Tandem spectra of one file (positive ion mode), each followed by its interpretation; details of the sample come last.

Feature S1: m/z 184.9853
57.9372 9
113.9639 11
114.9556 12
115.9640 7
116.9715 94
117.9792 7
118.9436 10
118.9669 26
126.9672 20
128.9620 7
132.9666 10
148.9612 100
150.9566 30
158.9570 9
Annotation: Likely inorganic or metal-containing ion. RT = 12.2 min

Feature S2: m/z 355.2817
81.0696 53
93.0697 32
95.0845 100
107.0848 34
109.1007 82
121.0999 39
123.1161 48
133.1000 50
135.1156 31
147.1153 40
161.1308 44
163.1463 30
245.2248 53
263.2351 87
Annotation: Ion C21H39O4+, likely [M+H]+ of C21H38O4; structure open. RT = 7.6 min.
Annotated peaks: 81.0696 C6H9+ | 93.0697 C7H9+ | 95.0845 C7H11+ | 107.0848 C8H11+ | 109.1007 C8H13+ | 121.0999 C9H13+ | 123.1161 C9H15+ | 133.1000 C10H13+ | 135.1156 C10H15+ | 147.1153 C11H15+ | 161.1308 C12H17+ | 163.1463 C12H19+ | 245.2248 C18H29+ | 263.2351 C18H31O+ loss of C3H8O3

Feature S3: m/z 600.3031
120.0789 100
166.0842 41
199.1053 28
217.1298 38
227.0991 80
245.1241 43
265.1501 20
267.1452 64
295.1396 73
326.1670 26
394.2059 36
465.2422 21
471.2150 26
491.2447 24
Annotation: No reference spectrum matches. No confident formula. RT = 4.7 min

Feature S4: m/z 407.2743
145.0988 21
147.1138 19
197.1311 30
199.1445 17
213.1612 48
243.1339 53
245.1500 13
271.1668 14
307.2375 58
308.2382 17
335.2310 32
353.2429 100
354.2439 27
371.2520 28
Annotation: Tentatively 3-alpha-7-beta-12-keto, CC(CCC(=O)O)C1CCC2C3C(O)CC4CC(O)CCC4(C)C3CC(=O)C12C (C24H38O5, [M+H]+). Likely class: Steroids and steroid derivatives. RT = 4.9 min.
Annotated peaks: 145.0988 C11H13+ | 197.1311 C15H17+ | 213.1612 C16H21+ | 245.1500 C16H21O2+ | 307.2375 C23H31+ | 353.2429 C24H33O2+ loss of 3 H2O
Possible structures for C24H38O5 [M+H]+ (probability): 3-alpha-7-beta-12-keto, CC(CCC(=O)O)C1CCC2C3C(O)CC4CC(O)CCC4(C)C3CC(=O)C12C (67%) | CC(CCC(=O)O)C1CC(=O)C2C3CCC4CC(O)CCC4(C)C3CC(O)C12C (5%) | none of these (28%)

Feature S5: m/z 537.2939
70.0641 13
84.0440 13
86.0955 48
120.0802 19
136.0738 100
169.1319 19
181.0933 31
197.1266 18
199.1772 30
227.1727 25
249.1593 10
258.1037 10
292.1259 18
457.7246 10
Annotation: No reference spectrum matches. No confident formula. Fragments with one fitting formula: 86.0955 C5H12N+, 70.0641 C4H8N+. Possible markers: 86.0955 (leucine or isoleucine immonium). RT = 4.7 min

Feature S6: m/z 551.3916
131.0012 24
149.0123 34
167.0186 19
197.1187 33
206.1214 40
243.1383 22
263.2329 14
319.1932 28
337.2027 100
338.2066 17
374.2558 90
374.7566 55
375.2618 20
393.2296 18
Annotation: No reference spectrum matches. No confident formula. RT = 7.7 min

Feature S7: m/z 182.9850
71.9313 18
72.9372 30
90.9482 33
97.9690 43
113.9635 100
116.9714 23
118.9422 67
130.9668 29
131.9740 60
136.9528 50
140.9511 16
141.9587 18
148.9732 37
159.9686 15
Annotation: Likely inorganic or metal-containing ion. RT = 12.4 min

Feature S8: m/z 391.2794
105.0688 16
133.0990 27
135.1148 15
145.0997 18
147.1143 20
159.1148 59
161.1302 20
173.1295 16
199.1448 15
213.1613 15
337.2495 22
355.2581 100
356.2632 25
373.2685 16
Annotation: Composition C24H39O4+; not identified further. Likely class: Steroids and steroid derivatives. This scan alone may not settle the call. RT = 4.9 min.
Annotated peaks: 105.0688 C8H9+ | 133.0990 C10H13+ | 135.1148 C10H15+ | 145.0997 C11H13+ | 159.1148 C12H15+ | 161.1302 C12H17+ | 213.1613 C16H21+ | 337.2495 C24H33O+ loss of 3 H2O | 355.2581 C24H35O2+ loss of 2 H2O | 373.2685 C24H37O3+ loss of H2O
Possible structures (probability): 3beta,6beta-Dihydroxychol-4-en-24-oic Acid, CC(CCC(=O)O)C1CCC2C3CC(O)C4=CC(O)CCC4(C)C3CCC12C as [M+H]+ (8%) | 3beta,7beta-Dihydroxychol-5-en-24-oic Acid, CC(CCC(=O)O)C1CCC2C3C(O)C=C4CC(O)CCC4(C)C3CCC12C as [M+H]+ (4%) | Muricholic acid, CC(CCC(=O)O)C1CCC2C3C(O)C(O)C4CC(O)CCC4(C)C3CCC12C as [M+H-H2O]+ (4%) | none of these (84%)

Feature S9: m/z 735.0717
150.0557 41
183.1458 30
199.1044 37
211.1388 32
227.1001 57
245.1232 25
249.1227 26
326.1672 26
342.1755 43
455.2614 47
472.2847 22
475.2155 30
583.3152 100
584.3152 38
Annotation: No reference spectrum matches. No confident formula. RT = 4.7 min

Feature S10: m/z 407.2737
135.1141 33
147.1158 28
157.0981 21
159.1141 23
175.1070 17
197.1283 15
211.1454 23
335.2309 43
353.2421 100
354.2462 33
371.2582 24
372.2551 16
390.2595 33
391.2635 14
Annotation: Composition C24H39O5+; not identified further. This scan alone may not settle the call. Much of the strong signal is not assigned to this ion. RT = 5.0 min

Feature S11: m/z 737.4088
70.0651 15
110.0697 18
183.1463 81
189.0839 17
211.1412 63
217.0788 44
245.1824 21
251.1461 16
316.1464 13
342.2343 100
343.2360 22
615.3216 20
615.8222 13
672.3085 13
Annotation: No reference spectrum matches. No confident formula. Fragments with one fitting formula: 70.0651 C4H8N+. Possible markers: 70.0651 (proline immonium). RT = 4.5 min

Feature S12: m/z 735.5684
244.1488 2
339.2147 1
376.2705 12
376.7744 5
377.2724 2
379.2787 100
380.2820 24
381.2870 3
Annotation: Best ion formula, uncertain: C42H80NaO8+. This scan alone may not settle the call. RT = 8.1 min

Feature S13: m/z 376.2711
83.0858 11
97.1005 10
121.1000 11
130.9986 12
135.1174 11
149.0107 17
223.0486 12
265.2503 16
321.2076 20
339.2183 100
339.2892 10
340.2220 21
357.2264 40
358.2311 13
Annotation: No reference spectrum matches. Candidate ion formulas, none certain: C19H38NO6+ (65% of fragment height). Fragments with one fitting formula: 135.1174 C10H15+, 97.1005 C7H13+, 83.0858 C6H11+. RT = 8.1 min

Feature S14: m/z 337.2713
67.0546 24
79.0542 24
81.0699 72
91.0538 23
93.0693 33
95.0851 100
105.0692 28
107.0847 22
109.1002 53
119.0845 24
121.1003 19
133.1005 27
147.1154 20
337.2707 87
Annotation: Tentatively the lipid MG 18:2 (C21H38O4, [M+H-H2O]+). RT = 7.6 min.
Annotated peaks: 67.0546 C5H7+ | 79.0542 C6H7+ | 81.0699 C6H9+ | 91.0538 C7H7+ | 93.0693 C7H9+ | 95.0851 C7H11+ | 105.0692 C8H9+ | 107.0847 C8H11+ | 109.1002 C8H13+ | 119.0845 C9H11+ | 121.1003 C9H13+ | 133.1005 C10H13+ | 147.1154 C11H15+ | 337.2707 C21H37O3+ (precursor)

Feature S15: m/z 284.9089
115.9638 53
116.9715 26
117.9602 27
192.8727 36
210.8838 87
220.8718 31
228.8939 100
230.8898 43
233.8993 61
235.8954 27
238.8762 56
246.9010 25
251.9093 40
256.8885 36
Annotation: Likely inorganic or metal-containing ion. RT = 10.3 min

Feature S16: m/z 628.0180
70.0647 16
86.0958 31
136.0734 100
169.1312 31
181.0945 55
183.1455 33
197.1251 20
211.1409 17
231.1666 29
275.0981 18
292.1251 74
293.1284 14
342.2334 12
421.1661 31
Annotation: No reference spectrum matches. No confident formula. Fragments with one fitting formula: 86.0958 C5H12N+, 70.0647 C4H8N+. Possible markers: 86.0958 (leucine or isoleucine immonium), 70.0647 (proline immonium). RT = 4.4 min

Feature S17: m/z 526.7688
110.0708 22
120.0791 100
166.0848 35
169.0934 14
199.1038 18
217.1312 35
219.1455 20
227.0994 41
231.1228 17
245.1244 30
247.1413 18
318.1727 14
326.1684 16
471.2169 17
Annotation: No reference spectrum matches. No confident formula. RT = 4.5 min

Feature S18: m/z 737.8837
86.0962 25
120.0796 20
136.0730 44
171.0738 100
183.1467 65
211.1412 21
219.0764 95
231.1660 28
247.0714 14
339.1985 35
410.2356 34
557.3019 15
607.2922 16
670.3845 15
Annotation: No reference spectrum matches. No confident formula. Fragments with one fitting formula: 86.0962 C5H12N+. Possible markers: 86.0962 (leucine or isoleucine immonium). RT = 5.1 min

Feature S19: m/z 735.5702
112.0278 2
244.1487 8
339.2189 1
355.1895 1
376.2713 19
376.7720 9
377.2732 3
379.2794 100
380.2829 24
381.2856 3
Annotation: Best ion formula, uncertain: C42H80NaO8+. This scan alone may not settle the call. RT = 8.0 min

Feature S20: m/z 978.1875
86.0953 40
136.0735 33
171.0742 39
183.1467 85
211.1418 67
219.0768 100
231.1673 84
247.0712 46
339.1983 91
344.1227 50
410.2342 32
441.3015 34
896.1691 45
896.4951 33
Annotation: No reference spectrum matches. No confident formula. Fragments with one fitting formula: 86.0953 C5H12N+. Possible markers: 86.0953 (leucine or isoleucine immonium). RT = 5.2 min

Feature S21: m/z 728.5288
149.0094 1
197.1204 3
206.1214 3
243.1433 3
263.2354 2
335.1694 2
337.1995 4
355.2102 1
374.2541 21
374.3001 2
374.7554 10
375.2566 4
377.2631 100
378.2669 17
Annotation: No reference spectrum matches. Candidate ion formulas, none certain: C40H74NO10+ (85% of fragment height). RT = 7.7 min

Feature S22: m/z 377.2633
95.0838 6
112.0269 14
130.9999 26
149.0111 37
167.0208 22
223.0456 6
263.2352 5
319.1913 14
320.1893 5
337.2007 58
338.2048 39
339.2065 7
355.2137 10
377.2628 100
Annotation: Composition C21H38NaO4+; not identified further. This ion alone may not settle the call. Much of the strong signal is not assigned to this ion. RT = 7.5 min

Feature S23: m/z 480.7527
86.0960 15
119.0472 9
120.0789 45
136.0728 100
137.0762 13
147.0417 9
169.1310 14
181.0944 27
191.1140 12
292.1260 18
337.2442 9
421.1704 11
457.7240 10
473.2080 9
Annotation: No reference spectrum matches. No confident formula. Fragments with one fitting formula: 86.0960 C5H12N+. Possible markers: 86.0960 (leucine or isoleucine immonium). RT = 4.4 min

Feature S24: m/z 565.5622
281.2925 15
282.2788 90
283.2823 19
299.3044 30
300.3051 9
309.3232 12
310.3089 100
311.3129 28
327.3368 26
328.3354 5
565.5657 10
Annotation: [M+H]+ of C36H72N2O2; probably N-[2-(hexadecanoylamino)ethyl]octadecanamide, CCCCCCCCCCCCCCCCCC(=O)NCCNC(=O)CCCCCCCCCCCCCCC or a near isomer. Likely class: Fatty Acyls. RT = 9.5 min.
Annotated peaks: 281.2925 C18H37N2+ | 282.2788 C18H36NO+ | 299.3044 C18H39N2O+ | 309.3232 C20H41N2+ | 310.3089 C20H40NO+ | 327.3368 C20H43N2O+ | 565.5657 C36H73N2O2+ (precursor)
Possible structures for C36H72N2O2 [M+H]+ (probability): N-[2-(hexadecanoylamino)ethyl]octadecanamide, CCCCCCCCCCCCCCCCCC(=O)NCCNC(=O)CCCCCCCCCCCCCCC (73%) | none of these (27%)

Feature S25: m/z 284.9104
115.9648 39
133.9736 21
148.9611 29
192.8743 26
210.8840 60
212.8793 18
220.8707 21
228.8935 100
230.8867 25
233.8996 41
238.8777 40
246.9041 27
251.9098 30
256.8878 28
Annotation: Likely inorganic or metal-containing ion. RT = 10.8 min

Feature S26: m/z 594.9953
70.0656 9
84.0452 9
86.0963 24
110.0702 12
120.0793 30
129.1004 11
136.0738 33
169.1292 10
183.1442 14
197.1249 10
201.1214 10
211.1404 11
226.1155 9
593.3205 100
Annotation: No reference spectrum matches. No confident formula. Fragments with one fitting formula: 86.0963 C5H12N+, 84.0452 C4H6NO+, 70.0656 C4H8N+. Possible markers: 86.0963 (leucine or isoleucine immonium). RT = 4.4 min

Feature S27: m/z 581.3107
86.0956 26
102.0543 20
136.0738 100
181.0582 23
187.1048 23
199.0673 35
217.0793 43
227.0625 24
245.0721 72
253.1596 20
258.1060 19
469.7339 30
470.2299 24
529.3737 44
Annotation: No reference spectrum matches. No confident formula. Fragments with one fitting formula: 102.0543 C4H8NO2+, 86.0956 C5H12N+. Possible markers: 86.0956 (leucine or isoleucine immonium). RT = 4.5 min

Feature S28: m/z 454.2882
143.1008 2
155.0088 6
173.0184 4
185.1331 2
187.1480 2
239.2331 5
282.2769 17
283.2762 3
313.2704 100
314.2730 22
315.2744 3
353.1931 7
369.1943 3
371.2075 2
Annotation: Tentatively the lipid LPE 16:0 (C21H44NO7P, [M+H]+). RT = 6.5 min.
Annotated peaks: 155.0088 C3H8O5P+ | 282.2769 C18H36NO+ | 313.2704 C19H37O3+

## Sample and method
Organism or sample type: Mus musculus
MS platform: impact
Study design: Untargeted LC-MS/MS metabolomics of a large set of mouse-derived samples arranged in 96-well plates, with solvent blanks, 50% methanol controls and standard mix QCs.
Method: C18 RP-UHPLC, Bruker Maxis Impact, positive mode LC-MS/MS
Tags: GNPS, Metabolomics, mus musculus
